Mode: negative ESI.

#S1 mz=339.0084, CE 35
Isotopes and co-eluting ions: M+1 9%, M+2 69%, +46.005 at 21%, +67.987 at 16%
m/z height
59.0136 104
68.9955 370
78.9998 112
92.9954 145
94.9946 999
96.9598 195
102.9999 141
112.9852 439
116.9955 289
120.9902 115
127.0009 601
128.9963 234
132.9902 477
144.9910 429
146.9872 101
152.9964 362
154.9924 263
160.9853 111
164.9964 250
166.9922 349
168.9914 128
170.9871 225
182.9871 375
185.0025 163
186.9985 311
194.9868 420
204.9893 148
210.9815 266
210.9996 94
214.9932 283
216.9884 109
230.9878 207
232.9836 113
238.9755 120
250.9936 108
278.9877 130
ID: Unassigned. Retention 753 s.

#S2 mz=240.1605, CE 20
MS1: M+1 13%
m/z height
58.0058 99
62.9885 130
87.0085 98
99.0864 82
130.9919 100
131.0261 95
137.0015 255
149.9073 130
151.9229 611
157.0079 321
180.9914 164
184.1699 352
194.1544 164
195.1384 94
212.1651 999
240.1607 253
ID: Best ion formula, uncertain: C13H22NO3-. Retention 687 s.

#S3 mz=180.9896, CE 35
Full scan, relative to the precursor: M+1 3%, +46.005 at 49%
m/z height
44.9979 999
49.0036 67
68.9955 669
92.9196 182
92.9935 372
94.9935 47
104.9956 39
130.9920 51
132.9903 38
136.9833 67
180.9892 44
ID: Best ion formula, uncertain: C4F7-. This ion alone may not settle the call. Some main peaks are unassigned, so the spectrum may be mixed. Retention 719 s.

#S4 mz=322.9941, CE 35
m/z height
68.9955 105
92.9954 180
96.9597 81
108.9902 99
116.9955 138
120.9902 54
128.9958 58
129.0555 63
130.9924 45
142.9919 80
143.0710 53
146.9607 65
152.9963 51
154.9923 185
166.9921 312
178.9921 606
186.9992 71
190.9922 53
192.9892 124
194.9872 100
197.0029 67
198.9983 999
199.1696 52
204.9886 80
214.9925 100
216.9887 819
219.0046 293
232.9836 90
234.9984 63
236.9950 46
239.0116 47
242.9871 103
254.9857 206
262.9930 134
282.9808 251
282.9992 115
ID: Unassigned. The spectrum may be mixed. Retention 794 s.

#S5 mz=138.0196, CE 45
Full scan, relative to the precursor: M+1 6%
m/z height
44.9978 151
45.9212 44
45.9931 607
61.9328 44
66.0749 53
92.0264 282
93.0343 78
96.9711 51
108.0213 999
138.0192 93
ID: Tentatively 4-Nitrophenol, O=[N+]([O-])c1ccc(O)cc1 (C6H5NO3, [M-H]-). Retention 681 s.

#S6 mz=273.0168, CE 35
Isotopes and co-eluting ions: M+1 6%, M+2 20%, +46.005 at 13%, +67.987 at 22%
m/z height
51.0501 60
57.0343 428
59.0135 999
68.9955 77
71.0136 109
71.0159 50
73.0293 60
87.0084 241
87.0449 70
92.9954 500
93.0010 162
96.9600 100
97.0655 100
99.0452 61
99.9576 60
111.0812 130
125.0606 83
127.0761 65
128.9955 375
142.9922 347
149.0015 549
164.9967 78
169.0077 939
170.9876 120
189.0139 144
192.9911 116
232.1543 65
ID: No annotation. Retention 694 s.

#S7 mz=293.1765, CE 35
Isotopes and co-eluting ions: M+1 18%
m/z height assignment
59.0135 42 C2H3O2-
71.0136 146 C3H3O2-
96.9598 529
192.1151 85
220.1463 523 C14H20O2-•
221.1541 999 C14H21O2- loss of C3H4O2
236.1049 400 C13H16O4-•
293.1787 82
ID: Tentatively CC(C)(C)C1=CC(O)(CCC(=O)O)C=C(C(C)(C)C)C1=O (C17H26O4, [M-H]-). This scan alone may not settle the call. Estimated probability 0.64. Retention 786 s.
Possible structures for C17H26O4 [M-H]- (probability): CC(C)(C)C1=CC(O)(CCC(=O)O)C=C(C(C)(C)C)C1=O: 0.64 | 2-(3,5-ditert-butyl-4-hydroxyphenoxy)propanoic acid, CC(Oc1cc(C(C)(C)C)c(O)c(C(C)(C)C)c1)C(=O)O: 0.09 | other: 0.27

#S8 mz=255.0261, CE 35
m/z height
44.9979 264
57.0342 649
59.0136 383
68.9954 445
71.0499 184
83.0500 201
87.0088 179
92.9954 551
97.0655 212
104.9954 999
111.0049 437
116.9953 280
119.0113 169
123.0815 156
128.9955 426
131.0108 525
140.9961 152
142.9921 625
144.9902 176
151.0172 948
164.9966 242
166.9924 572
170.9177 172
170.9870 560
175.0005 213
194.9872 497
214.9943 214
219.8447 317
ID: No confident match or formula. The spectrum may be mixed. Retention 728 s.

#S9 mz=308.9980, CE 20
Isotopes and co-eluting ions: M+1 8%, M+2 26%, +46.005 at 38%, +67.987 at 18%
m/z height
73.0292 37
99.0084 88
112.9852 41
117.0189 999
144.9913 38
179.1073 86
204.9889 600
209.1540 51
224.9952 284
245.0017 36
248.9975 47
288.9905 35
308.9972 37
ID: No confident match or formula. Retention 784 s.

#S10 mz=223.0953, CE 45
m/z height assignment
44.9979 56 CHO2-
59.9669 55
65.0031 67 C4HO-
66.9986 115
68.9954 217 CH2NaO2-
74.9905 621
92.9954 543 C3H2NaO2-
93.0010 517
94.9936 42
99.0049 231
104.9954 76 C4H2NaO2-
106.9934 52
108.9902 51 C3H2NaO3-
111.0047 65
114.9999 73 C2H4NaO4-
116.9954 747
119.0110 109 C5H4NaO2-
135.0054 90 C5H4NaO3- loss of C5H12O
137.1651 50
149.0091 255
153.0921 46 C9H13O2- loss of CH3NaO2
154.9923 101
155.1073 999 C9H15O2- loss of CHNaO2
182.9872 47
195.1001 99 C9H16NaO3- loss of CO
200.8400 45
206.9957 54
ID: Best ion formula, uncertain: C10H16NaO4-. This ion alone may not settle the call. Estimated probability 0.74. The spectrum may be mixed. Retention 699 s.

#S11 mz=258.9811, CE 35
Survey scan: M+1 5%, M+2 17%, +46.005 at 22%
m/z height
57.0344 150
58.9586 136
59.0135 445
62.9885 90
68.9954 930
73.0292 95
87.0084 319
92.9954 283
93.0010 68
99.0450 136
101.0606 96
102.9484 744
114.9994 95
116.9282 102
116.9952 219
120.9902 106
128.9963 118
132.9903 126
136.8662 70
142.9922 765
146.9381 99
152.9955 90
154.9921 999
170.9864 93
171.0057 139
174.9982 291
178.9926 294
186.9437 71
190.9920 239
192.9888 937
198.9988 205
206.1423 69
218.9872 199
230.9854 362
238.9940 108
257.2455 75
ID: Neutral losses: CO to 230.9854. Retention 772 s.

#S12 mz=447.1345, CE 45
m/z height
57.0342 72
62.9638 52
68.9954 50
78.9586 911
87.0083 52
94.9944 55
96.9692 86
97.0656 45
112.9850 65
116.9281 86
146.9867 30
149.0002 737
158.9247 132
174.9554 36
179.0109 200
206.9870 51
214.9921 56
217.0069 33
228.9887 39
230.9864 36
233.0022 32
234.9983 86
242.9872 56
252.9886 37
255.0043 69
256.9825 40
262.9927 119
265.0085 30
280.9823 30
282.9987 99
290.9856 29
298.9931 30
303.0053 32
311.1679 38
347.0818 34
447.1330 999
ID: No annotation. The spectrum may be mixed. Retention 781 s.

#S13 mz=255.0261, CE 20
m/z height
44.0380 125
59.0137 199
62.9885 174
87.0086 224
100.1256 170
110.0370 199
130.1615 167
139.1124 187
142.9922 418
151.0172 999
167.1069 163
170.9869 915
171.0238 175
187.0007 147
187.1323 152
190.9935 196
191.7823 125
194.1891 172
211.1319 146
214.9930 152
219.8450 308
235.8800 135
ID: Not annotated. The spectrum may be mixed. Retention 703 s.

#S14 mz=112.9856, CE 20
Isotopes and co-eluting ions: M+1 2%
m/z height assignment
44.9979 535
68.9955 999 CF3- loss of CO2
ID: The ion is C2F3O2-. May be an in-source fragment. Estimated probability 0.98. Retention 752 s.

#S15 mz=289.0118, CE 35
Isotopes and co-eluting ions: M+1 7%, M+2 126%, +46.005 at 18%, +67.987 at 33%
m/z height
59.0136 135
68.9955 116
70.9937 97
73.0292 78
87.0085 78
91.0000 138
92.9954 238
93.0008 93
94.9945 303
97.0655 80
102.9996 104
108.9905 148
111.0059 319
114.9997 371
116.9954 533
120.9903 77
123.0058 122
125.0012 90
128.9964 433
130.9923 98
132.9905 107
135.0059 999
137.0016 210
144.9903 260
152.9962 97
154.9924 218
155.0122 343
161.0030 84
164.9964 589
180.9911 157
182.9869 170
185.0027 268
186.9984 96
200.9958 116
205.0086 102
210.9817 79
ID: Ranked ion formulas (unconfirmed): C9H5F3N4O2P-, score 0.14. Retention 720 s.

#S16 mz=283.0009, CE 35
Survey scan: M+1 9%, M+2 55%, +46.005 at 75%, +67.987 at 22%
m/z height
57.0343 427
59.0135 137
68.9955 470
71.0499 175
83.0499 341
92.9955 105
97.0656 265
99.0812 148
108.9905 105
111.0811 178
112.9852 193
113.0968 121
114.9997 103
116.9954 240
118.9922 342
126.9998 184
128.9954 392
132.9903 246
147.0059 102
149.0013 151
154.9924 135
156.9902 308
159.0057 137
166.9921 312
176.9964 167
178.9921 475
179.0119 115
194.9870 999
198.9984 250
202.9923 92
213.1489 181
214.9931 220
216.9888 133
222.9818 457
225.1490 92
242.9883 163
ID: Unknown. Retention 769 s.

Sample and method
Sample origin: Homo sapiens
Instrument: Thermo Orbitrap Fusion Lumos Tribrid
Study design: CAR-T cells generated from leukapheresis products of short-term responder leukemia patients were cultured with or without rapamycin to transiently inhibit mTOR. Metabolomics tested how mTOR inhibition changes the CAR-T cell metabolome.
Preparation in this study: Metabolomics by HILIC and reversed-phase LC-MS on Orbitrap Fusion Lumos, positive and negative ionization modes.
Material: CAR-T cells
Health: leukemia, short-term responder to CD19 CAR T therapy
Method: reversed-phase negative mode
Treatment: rapamycin (mTOR inhibitor)
Project: Immunometabolism determinants of enhanced antileukemic activity upon rapamycin mediated mTOR inhibition in CAR-T cells of short-term responder leukemia patients receiving CD19 CAR T cell therapy
Repository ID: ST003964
